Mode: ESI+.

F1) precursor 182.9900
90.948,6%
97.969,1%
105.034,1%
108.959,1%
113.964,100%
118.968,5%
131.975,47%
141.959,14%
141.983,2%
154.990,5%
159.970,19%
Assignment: Reads as inorganic or metal-containing ion. Confidence 0.80. Retention 5.9 min.

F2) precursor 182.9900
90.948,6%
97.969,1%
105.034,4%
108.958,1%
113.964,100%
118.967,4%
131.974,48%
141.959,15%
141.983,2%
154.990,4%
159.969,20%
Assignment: Reads as inorganic or metal-containing ion. Confidence 0.80. Retention 5.8 min.

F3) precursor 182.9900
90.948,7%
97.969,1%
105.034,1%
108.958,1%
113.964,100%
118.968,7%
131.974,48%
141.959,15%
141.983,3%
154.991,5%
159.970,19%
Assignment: Reads as inorganic or metal-containing ion. Confidence 0.80. Retention 6.0 min.

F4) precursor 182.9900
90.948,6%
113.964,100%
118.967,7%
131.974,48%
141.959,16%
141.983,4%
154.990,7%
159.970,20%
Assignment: Reads as inorganic or metal-containing ion. Confidence 0.80. Retention 6.1 min.

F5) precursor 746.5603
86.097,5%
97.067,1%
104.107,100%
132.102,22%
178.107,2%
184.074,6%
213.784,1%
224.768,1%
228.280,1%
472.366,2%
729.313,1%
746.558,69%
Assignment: C44H76NO8+; most likely C44H75NO8 as [M+H]+. No structure assigned. A better scan would help confirm this. Confidence 0.77. Retention 5.8 min.
Assigned peaks: 746.558 precursor | 132.102 C6H14NO2+ | 104.107 C5H14NO+ | 86.097 C5H12N+

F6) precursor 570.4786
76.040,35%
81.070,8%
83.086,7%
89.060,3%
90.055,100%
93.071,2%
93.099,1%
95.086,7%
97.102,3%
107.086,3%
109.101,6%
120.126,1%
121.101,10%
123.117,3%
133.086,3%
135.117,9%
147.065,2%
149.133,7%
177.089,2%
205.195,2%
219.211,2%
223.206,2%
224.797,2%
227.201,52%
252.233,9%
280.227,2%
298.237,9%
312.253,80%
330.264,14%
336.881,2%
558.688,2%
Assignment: Not annotated. Retention 6.1 min.

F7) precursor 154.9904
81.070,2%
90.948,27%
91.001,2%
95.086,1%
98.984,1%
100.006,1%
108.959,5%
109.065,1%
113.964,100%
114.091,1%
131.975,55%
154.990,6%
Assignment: Reads as inorganic or metal-containing ion. Confidence 0.80. Retention 5.9 min.

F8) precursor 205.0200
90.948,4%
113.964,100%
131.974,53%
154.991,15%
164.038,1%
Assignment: Reads as inorganic or metal-containing ion. Confidence 0.80. Retention 6.0 min.

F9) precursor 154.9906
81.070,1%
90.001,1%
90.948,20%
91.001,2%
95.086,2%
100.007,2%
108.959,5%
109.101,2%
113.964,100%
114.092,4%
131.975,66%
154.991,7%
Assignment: Reads as iron adduct ion (FeC4H7N2O+). Confidence 0.92. Retention 6.0 min.

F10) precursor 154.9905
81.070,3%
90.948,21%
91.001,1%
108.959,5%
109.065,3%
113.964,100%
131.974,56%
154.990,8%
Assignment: Reads as inorganic or metal-containing ion. Confidence 0.80. Retention 5.8 min.

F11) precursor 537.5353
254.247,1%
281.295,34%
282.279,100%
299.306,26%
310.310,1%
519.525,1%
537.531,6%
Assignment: Tentatively N-[2-(hexadecanoylamino)ethyl]hexadecanamide, CCCCCCCCCCCCCCCC(=O)NCCNC(=O)CCCCCCCCCCCCCCC or a related isomer (C34H68N2O2, [M+H]+). Confidence 0.63. Retention 6.1 min.
Assigned peaks: 537.531 precursor | 299.306 C18H39N2O+ | 282.279 C18H36NO+ | 281.295 C18H37N2+
Ranked candidates for C34H68N2O2 [M+H]+: N-[2-(hexadecanoylamino)ethyl]hexadecanamide, CCCCCCCCCCCCCCCC(=O)NCCNC(=O)CCCCCCCCCCCCCCC: 0.63 | 2-hexyl-N-[2-(2-hexyldecanoylamino)ethyl]decanamide, CCCCCCCCC(CCCCCC)C(=O)NCCNC(=O)C(CCCCCC)CCCCCCCC: 0.04 | none of these: 0.33

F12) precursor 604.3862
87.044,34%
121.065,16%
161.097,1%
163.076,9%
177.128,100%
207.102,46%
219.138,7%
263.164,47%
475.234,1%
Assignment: [M+NH4]+ of C34H50O8, probably Cc1cc(CCC(=O)OCCOCCOCCOC(=O)CCc2cc(C)c(O)c(C(C)(C)C)c2)cc(C(C)(C)C)c1O. Class: Benzene and substituted derivatives. Confidence 0.85. Retention 6.1 min.
Assigned peaks: 263.164 C16H23O3+ (piece *CCOC(=O)CCc1cc(C)c(O)c(C(C)(C)C)c1) | 219.138 C14H19O2+ (piece *C(=O)CCc1cc(C)c(O)c(C(C)(C)C)c1) | 207.102 C12H15O3+ | 177.128 C12H17O+ (piece *Cc1cc(C)c(O)c(C(C)(C)C)c1) | 163.076 C10H11O2+ | 121.065 C8H9O+ | 87.044 C4H7O2+
Ranked candidates for C34H50O8 [M+NH4]+: Cc1cc(CCC(=O)OCCOCCOCCOC(=O)CCc2cc(C)c(O)c(C(C)(C)C)c2)cc(C(C)(C)C)c1O: 0.85 | none of these: 0.15

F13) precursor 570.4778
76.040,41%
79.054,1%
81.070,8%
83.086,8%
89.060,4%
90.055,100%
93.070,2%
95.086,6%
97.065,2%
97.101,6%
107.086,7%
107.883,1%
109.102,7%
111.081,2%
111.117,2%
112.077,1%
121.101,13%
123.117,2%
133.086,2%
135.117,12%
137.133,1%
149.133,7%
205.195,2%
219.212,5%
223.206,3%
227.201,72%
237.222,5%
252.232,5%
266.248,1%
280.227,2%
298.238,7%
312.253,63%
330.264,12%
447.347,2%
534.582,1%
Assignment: Unknown. Retention 6.0 min.

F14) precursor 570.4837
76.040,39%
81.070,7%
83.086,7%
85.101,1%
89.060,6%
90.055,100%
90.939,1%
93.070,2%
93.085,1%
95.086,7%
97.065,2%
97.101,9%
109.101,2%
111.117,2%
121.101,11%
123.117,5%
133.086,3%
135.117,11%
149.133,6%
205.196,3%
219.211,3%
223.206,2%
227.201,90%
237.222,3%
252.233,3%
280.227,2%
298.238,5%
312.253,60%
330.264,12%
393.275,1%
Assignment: Tentative formulas, best first: C32H64N3O5+, score 0.22. Retention 6.1 min.

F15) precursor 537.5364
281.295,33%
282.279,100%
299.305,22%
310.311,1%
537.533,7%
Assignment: Tentatively N-[2-(hexadecanoylamino)ethyl]hexadecanamide, CCCCCCCCCCCCCCCC(=O)NCCNC(=O)CCCCCCCCCCCCCCC or a related isomer (C34H68N2O2, [M+H]+). Class: Fatty Acyls. Confidence 0.63. Retention 6.1 min.
Assigned peaks: 537.533 precursor | 299.305 C18H39N2O+ | 282.279 C18H36NO+ | 281.295 C18H37N2+
Ranked candidates for C34H68N2O2 [M+H]+: N-[2-(hexadecanoylamino)ethyl]hexadecanamide, CCCCCCCCCCCCCCCC(=O)NCCNC(=O)CCCCCCCCCCCCCCC: 0.63 | 2-hexyl-N-[2-(2-hexyldecanoylamino)ethyl]decanamide, CCCCCCCCC(CCCCCC)C(=O)NCCNC(=O)C(CCCCCC)CCCCCCCC: 0.04 | none of these: 0.33

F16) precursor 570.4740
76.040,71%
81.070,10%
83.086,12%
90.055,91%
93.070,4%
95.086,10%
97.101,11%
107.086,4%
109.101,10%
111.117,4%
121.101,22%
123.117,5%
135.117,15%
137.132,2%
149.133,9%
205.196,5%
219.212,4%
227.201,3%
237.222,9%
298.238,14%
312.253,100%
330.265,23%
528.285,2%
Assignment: C33H64NO6+; most likely C33H63NO6 as [M+H]+. No structure assigned. Confidence 0.84. Retention 6.0 min.
Assigned peaks: 330.265 C18H36NO4+ | 312.253 C18H34NO3+ | 298.238 C17H32NO3+ | 237.222 C16H29O+ | 149.133 C11H17+ | 135.117 C10H15+ | 123.117 C9H15+ | 121.101 C9H13+ | 109.101 C8H13+ | 107.086 C8H11+ | 97.101 C7H13+ | 95.086 C7H11+ | 90.055 C3H8NO2+ | 83.086 C6H11+ | 81.070 C6H9+ | 76.040 C2H6NO2+
Ranked candidates for C33H63NO6 [M+H]+: COC(=O)CNC(=O)CC(CCCCCCCCCC(C)C)OC(=O)CC(O)CCCCCCCCCC(C)C (in silico): 0.14 | CC(C)CCCCCCCCCCC(CC(=O)NCC(=O)O)OC(=O)CC(O)CCCCCCCCCC(C)C (in silico): 0.03 | none of these: 0.83

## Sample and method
MS platform: Q-Exactive
Study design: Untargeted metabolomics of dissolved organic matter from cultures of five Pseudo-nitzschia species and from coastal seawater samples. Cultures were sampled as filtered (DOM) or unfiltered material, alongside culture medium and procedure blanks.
Run type: blank
Dataset: Pseudonitzschia Metabolomes
Accession: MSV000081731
